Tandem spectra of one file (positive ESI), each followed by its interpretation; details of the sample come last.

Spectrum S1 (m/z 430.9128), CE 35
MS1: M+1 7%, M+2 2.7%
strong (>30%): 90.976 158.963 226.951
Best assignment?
Reads as salt cluster ion (C6H6O12Na7+). Confidence 0.84. Eluted at 537 s.

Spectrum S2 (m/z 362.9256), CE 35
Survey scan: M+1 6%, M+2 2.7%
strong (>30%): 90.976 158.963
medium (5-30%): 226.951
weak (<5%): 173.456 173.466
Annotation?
Reads as inorganic or metal-containing ion. Confidence 0.80. Eluted at 537 s.

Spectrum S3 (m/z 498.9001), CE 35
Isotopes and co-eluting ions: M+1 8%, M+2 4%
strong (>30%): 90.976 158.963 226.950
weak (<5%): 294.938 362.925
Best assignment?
Reads as salt cluster ion (C7H3O10F6Na6+). Confidence 0.96. Eluted at 537 s.

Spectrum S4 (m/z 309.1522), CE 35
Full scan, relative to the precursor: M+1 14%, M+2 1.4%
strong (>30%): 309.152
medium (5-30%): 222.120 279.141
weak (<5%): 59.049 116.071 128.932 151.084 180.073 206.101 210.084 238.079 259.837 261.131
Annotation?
Likely formula C12H22N4O4 ([M+Na]+, ion C12H22N4NaO4+). Confidence 0.84. Eluted at 537 s.
Fragment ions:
  309.152 C12H22N4NaO4+ (precursor)
  279.141 C11H20N4NaO3+
  261.131 C11H18N4NaO2+
  238.079 C8H13N3NaO4+
  222.120 C9H17N3NaO2+
  210.084 C7H13N3NaO3+
  180.073 C6H11N3NaO2+
  151.084 C6H12N2NaO+
  59.049 C3H7O+

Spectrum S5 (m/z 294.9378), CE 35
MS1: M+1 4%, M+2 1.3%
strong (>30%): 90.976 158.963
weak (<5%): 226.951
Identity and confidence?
Reads as inorganic or metal-containing ion. Confidence 0.80. Eluted at 537 s.

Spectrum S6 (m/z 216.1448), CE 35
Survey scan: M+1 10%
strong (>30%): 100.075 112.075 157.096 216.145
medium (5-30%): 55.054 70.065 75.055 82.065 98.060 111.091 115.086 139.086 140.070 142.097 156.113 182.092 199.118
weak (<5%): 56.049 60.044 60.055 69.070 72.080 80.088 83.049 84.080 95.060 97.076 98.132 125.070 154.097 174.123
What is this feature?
Likely NC(=O)CNC(=O)CCCCN=C(N)N (C8H17N5O2, [M+H]+). Likely class: Carboxylic acids and derivatives. Confidence 0.71. Eluted at 538 s.
Fragment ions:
  216.145 C8H18N5O2+ (precursor)
  199.118 C8H15N4O2+
  157.096 C7H13N2O2+ (piece *CCCCC(=O)NCC(N)=O)
  156.113 C7H14N3O+
  142.097 C6H12N3O+ (piece *C(=O)CCCCN=C(N)N)
  139.086 C7H11N2O+
  115.086 C5H11N2O+
  112.075 C6H10NO+
  111.091 C6H11N2+
  100.075 C5H10NO+
  98.060 C5H8NO+
  82.065 C5H8N+
  75.055 C2H7N2O+
  70.065 C4H8N+
  56.049 C3H6N+
  55.054 C4H7+
Chance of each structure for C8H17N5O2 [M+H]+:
  NC(=O)CNC(=O)CCCCN=C(N)N (0.71)
  NCC(=O)NC(C=O)CCCN=C(N)N (0.05)
  none of these (0.24)

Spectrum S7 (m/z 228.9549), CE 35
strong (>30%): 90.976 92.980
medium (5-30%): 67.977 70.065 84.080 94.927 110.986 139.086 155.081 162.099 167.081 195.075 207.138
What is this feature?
Reads as inorganic or metal-containing ion. Confidence 0.80. Eluted at 538 s.

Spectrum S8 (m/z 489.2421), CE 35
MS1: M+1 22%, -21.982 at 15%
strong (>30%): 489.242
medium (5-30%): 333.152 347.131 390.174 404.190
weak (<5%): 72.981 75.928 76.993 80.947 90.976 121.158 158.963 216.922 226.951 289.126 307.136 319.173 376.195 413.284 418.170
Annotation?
Tentative formulas, best first: C22H37N2O10+ (score 0.70, explains 64%). Assuming C22H37N2O10+: fragment formulas: 418.170 C18H28NO10+, 404.190 C18H30NO9+, 390.174 C17H28NO9+, 376.195 C17H30NO8+, 347.131 C15H23O9+, 333.152 C15H25O8+, 319.173 C15H27O7+, 307.136 C13H23O8+, 289.126 C13H21O7+. Eluted at 538 s.

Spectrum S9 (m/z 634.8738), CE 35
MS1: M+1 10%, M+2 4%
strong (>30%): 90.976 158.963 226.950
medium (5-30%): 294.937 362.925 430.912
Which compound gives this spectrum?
Reads as inorganic or metal-containing ion. Confidence 0.80. Eluted at 539 s.

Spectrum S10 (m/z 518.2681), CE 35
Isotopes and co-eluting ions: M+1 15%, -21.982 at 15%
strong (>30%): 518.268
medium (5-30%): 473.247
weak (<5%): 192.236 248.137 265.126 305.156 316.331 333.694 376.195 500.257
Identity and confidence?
Losses from the precursor: H2O to 500.257, CH3NO to 473.247. Eluted at 539 s.

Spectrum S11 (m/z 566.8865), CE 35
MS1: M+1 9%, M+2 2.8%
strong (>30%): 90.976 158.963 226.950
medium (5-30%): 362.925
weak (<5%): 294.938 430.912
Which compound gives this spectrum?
Reads as inorganic or metal-containing ion. Confidence 0.80. Eluted at 540 s.

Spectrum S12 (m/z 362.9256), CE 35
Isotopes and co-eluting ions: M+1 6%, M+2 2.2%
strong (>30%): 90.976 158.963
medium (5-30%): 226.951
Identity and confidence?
Reads as inorganic or metal-containing ion. Confidence 0.80. Eluted at 540 s.

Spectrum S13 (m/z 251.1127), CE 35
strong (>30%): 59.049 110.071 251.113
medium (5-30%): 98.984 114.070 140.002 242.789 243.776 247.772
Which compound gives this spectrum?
No annotation. The spectrum may be mixed. Eluted at 541 s.

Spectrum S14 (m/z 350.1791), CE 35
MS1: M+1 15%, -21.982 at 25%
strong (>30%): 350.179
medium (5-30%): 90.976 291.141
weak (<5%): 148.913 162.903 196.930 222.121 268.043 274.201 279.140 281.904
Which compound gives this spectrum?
Ion formula probably C14H25N5NaO4+. Another ion of the same compound would help confirm this. Eluted at 542 s.

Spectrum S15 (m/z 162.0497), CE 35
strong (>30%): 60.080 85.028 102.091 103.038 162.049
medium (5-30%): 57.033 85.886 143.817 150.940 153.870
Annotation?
Unassigned. The spectrum may be mixed. Eluted at 543 s.

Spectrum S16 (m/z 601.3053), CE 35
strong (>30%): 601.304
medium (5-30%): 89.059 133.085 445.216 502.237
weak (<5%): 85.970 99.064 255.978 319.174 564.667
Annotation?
No confident match or formula. The spectrum may be mixed. Eluted at 544 s.

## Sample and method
Source: Homo sapiens
Instrument: Obitrap ID-X Tribrid
Clinical group: deceased body donor
Method: HILIC, positive ESI, metabolomics
Time: 2-10 days (fresh, pre-placement)
Decomposition stage: Fresh
Material: tibial bone
Study: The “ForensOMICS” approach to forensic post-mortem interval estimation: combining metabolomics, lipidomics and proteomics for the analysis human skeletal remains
